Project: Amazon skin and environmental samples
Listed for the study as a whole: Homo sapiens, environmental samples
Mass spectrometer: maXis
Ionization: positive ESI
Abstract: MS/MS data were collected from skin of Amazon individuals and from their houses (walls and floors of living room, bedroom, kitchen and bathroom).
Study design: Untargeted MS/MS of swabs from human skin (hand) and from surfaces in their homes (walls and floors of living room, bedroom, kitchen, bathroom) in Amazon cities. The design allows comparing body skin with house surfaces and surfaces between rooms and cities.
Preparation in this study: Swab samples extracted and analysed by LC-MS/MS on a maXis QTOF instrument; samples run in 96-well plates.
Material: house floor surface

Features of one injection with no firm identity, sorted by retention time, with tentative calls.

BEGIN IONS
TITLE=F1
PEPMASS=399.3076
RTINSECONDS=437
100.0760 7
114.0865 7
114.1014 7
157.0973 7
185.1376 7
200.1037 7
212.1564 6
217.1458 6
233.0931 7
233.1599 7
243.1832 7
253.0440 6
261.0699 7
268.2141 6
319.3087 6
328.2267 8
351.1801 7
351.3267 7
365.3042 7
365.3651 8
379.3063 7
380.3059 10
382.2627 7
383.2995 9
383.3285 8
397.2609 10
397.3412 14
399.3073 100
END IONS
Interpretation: Tentative composition C21H44NaO5+. This ion alone may not settle the call.

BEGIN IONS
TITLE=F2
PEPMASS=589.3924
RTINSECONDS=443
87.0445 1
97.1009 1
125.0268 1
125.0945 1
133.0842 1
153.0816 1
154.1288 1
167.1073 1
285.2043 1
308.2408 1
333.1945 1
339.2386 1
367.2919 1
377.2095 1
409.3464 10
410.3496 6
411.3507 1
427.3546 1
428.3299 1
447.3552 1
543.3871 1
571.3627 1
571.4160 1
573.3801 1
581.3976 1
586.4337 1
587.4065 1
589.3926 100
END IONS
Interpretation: By mass alone: 97.1009 C7H13+, 87.0445 C4H7O2+.

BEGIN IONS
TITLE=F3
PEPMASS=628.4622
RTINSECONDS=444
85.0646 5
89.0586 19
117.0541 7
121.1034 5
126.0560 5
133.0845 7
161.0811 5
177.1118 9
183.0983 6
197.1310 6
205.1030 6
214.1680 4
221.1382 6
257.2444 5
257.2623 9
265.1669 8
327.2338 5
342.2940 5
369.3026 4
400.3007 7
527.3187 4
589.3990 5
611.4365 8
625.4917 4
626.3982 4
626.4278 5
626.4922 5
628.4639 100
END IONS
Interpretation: Mass differences fit NH3 to 611.4365. By mass alone: 126.0560 C6H8NO2+, 117.0541 C5H9O3+.
